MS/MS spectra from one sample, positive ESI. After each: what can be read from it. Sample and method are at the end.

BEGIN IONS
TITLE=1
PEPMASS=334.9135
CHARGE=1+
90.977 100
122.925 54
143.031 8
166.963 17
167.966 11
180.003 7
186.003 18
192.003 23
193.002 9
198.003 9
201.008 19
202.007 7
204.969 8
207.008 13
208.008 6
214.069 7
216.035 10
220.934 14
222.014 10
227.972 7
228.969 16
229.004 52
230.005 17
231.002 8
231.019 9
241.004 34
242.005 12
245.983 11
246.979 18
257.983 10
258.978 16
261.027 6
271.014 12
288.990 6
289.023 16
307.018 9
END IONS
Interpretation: Formula: undetermined. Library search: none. tR 0.2 min.

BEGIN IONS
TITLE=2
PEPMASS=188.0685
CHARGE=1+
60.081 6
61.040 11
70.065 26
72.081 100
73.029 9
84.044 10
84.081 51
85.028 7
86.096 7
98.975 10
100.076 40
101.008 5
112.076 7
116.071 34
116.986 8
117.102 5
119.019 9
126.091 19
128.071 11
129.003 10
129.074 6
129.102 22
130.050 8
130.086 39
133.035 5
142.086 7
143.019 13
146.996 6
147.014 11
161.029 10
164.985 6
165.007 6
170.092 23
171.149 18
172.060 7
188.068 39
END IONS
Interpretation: Ion formula probably C9H11NNaO2+. Another ion of the same compound would help confirm this. tR 0.3 min.

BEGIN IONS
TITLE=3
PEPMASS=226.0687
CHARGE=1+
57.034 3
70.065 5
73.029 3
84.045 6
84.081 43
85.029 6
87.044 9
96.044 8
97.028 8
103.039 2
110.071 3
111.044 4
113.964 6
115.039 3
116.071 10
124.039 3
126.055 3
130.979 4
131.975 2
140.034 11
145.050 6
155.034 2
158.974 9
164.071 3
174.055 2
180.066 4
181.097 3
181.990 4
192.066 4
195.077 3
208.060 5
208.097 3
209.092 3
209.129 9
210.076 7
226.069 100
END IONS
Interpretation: Ion formula probably C8H13NNaO5+. This scan alone may not settle the call. (p = 0.69). tR 0.3 min.
Peak formulas, by exact mass: 57.034 C3H5O+ loss of C5H8NNaO4; 70.065 C4H8N+ loss of C4H5NaO5; 73.029 C3H5O2+ loss of C5H8NNaO3; 84.045 C4H6NO+ loss of C4H7NaO4; 84.081 C5H10N+ loss of C3H3NaO5; 85.029 C4H5O2+ loss of C4H8NNaO3; 87.044 C4H7O2+ loss of C4H6NNaO3; 96.044 C5H6NO+ loss of C3H7NaO4; 97.028 C5H5O2+ loss of C3H8NNaO3; 103.039 C4H7O3+ loss of C4H6NNaO2; 111.044 C6H7O2+ loss of C2H6NNaO3; 115.039 C5H7O3+ loss of C3H6NNaO2; 116.071 C5H10NO2+ loss of C3H3NaO3; 124.039 C6H6NO2+ loss of C2H7NaO3; 126.055 C6H8NO2+ loss of C2H5NaO3; 140.034 C6H6NO3+ loss of C2H7NaO2; 145.050 C6H9O4+ loss of C2H4NNaO; 155.034 C7H7O4+ loss of CH6NNaO; 226.069 C8H13NNaO5+ (precursor)

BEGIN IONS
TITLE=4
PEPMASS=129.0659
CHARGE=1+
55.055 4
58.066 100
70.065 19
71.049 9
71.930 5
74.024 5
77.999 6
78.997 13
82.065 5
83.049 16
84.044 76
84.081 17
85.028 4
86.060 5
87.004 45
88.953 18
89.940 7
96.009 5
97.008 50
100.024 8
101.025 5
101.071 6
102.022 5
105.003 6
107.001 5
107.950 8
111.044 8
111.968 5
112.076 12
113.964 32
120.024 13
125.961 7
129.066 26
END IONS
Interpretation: The ion is C5H9N2O2+. tR 0.4 min.

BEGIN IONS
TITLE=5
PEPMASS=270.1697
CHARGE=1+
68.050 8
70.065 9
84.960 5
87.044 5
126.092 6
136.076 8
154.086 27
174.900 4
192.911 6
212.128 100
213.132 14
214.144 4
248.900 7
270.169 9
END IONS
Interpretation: Ion formula probably C14H24NO4+. This scan alone may not settle the call. (p = 0.79). tR 0.5 min.
Peak formulas, by exact mass: 68.050 C4H6N+; 70.065 C4H8N+; 87.044 C4H7O2+ loss of C10H17NO2; 126.092 C7H12NO+ loss of C7H12O3; 136.076 C8H10NO+ loss of C6H14O3; 154.086 C8H12NO2+ loss of C6H12O2; 212.128 C11H18NO3+ loss of C3H6O; 214.144 C11H20NO3+ loss of C3H4O; 270.169 C14H24NO4+ (precursor)

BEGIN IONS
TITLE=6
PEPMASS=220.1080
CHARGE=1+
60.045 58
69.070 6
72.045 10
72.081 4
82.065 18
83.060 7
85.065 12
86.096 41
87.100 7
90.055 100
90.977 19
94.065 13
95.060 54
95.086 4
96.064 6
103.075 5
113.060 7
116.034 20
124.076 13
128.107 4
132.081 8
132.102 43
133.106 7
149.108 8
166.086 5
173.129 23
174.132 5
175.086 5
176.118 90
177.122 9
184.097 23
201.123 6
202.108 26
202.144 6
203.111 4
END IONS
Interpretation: Ion formula probably C11H14N3O2+. Another ion of the same compound would help confirm this. (p = 0.57). tR 0.6 min.
Peak formulas, by exact mass: 60.045 C2H6NO+ loss of C9H8N2O; 69.070 C5H9+ loss of C6H5N3O2; 72.045 C3H6NO+ loss of C8H8N2O; 72.081 C4H10N+ loss of C7H4N2O2; 82.065 C5H8N+ loss of C6H6N2O2; 83.060 C4H7N2+ loss of C7H7NO2; 85.065 C5H9O+ loss of C6H5N3O; 90.055 C3H8NO2+ loss of C8H6N2; 94.065 C6H8N+ loss of C5H6N2O2; 95.060 C5H7N2+ loss of C6H7NO2; 95.086 C7H11+ loss of C4H3N3O2; 103.075 C5H11O2+ loss of C6H3N3; 113.060 C6H9O2+ loss of C5H5N3; 124.076 C7H10NO+ loss of C4H4N2O; 132.081 C9H10N+ loss of C2H4N2O2; 149.108 C9H13N2+ loss of C2HNO2; 166.086 C9H12NO2+ loss of C2H2N2; 175.086 C10H11N2O+ loss of CH3NO; 176.118 C10H14N3+ loss of CO2

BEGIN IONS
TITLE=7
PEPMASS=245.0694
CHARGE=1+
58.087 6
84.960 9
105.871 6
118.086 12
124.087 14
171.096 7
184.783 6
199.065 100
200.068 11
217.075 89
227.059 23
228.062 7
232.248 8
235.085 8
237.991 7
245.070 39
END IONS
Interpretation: Reads as metal adduct ion. (p = 0.85). tR 0.9 min.

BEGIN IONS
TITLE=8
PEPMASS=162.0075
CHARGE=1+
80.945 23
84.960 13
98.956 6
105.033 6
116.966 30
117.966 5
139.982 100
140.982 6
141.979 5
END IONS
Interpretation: Reads as inorganic or metal-containing ion. (p = 0.80). tR 1.1 min.

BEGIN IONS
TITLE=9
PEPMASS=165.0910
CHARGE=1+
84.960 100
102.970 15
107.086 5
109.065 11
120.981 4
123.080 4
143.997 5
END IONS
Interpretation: The ion is C10H13O2+. This scan alone may not settle the call. Much of the strong signal is not assigned to this ion. tR 1.4 min.

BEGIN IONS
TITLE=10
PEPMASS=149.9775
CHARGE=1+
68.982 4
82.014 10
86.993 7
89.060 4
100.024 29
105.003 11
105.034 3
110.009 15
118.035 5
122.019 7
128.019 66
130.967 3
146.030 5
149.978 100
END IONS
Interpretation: Likely magnesium adduct ion: MgC3H3O4Na+. (p = 0.60). tR 1.5 min.

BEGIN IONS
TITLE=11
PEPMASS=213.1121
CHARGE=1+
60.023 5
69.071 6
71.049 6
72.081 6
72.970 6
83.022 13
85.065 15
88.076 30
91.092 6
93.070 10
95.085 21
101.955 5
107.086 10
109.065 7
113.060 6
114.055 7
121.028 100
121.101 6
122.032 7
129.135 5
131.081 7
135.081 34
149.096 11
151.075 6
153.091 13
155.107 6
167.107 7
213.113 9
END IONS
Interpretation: Ion formula probably C11H17O4+. Much of the strong signal is not assigned to this ion. tR 2.0 min.

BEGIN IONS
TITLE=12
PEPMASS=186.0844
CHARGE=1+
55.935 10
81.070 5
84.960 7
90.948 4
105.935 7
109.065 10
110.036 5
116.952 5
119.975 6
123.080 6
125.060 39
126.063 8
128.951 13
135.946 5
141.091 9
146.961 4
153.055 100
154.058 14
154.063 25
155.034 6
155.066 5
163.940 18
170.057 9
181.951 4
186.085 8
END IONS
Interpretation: Ion C9H13O4+, likely [M+H]+ of C9H12O4; structure open. The selected precursor is its M+1 isotope peak. (p = 0.92). tR 2.1 min.

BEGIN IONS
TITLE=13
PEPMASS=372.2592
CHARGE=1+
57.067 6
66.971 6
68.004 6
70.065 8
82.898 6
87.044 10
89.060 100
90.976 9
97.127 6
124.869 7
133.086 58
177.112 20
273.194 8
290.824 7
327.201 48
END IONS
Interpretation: Ion C16H38NO8+, likely [M+NH4]+ of C16H34O8; structure open. Class: Organooxygen compounds. (p = 0.84). tR 2.2 min.
Chance of each structure for C16H34O8 [M+NH4]+: CCOCCOCCOCCOCCOCCOCCOCCO: 30%; CCC(O)COCCOCCOCCOCCOCCOCCO: 5%; none of these: 65%
Peak formulas, by exact mass: 87.044 C4H7O2+; 89.060 C4H9O2+; 133.086 C6H13O3+; 177.112 C8H17O4+ loss of C8H21NO4; 327.201 C14H31O8+ loss of C2H7N

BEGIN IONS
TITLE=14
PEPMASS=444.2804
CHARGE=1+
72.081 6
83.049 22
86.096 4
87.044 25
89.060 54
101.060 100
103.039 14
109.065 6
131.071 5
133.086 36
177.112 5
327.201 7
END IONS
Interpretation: Ion C19H42NO10+, likely [M+NH4]+ of C19H38O10; structure open. (p = 0.80). tR 2.6 min.
Peak formulas, by exact mass: 83.049 C5H7O+; 87.044 C4H7O2+; 89.060 C4H9O2+; 101.060 C5H9O2+; 103.039 C4H7O3+; 109.065 C7H9O+; 131.071 C6H11O3+; 133.086 C6H13O3+; 177.112 C8H17O4+; 327.201 C14H31O8+ loss of C5H11NO2

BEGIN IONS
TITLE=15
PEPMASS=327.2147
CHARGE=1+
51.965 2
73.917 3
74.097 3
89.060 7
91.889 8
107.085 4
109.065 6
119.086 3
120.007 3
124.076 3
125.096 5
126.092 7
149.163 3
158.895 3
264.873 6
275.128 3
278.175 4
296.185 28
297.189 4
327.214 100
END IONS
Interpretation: Fragments with one fitting formula: 126.092 C7H12NO+, 125.096 C8H13O+, 124.076 C7H10NO+, 119.086 C9H11+, 109.065 C7H9O+, 107.085 C8H11+, 89.060 C4H9O2+, 74.097 C4H12N+. Often a marker: 89.060 (polyethylene glycol unit); isomers are possible. Formula: undetermined. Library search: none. tR 2.7 min.

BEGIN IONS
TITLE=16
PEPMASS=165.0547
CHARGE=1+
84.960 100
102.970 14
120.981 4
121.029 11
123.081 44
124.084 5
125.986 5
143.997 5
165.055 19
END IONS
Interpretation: Ion formula probably C9H9O3+. Much of the strong signal is not assigned to this ion. tR 2.8 min.

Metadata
Source: Homo sapiens
Mass spectrometer: Q Exactive
Study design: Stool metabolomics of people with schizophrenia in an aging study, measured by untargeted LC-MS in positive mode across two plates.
This injection: clinical group: schizophrenia; method: positive mode, Q Exactive; material: stool
Title: Schizophrenia and aging study
Tags: Metabolomics, Stool, LC/MS
